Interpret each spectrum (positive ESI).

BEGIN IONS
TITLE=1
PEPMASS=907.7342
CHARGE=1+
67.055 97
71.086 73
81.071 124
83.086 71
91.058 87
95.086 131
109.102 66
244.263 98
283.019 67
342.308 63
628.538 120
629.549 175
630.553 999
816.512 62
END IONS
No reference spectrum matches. No formula scored well. Small ions: 109.102 C8H13+, 95.086 C7H11+, 83.086 C6H11+, 81.071 C6H9+, 71.086 C5H11+, 67.055 C5H7+. Collision energy 25.

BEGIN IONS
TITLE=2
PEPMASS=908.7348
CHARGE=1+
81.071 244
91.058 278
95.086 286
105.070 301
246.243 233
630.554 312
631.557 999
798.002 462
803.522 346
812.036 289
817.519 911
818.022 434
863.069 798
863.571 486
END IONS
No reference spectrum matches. No formula scored well. Small ions: 105.070 C8H9+, 95.086 C7H11+, 81.071 C6H9+. Collision energy 25.

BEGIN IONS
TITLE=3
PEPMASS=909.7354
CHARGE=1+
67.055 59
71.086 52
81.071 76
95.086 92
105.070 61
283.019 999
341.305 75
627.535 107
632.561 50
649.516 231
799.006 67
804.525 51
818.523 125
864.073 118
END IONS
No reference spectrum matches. No formula scored well. Small ions: 105.070 C8H9+, 95.086 C7H11+, 81.071 C6H9+, 71.086 C5H11+, 67.055 C5H7+. Collision energy 25.

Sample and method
Sample origin: Mus musculus
MS platform: Thermo Q Exactive Plus Orbitrap
Dose: 100 mg/kg body weight weekly
Time: 12 weeks
Material: liver
Treatment: 50 nm polystyrene nanoplastic
Sample metadata: sample source: Liver; condition: 50 nm
Data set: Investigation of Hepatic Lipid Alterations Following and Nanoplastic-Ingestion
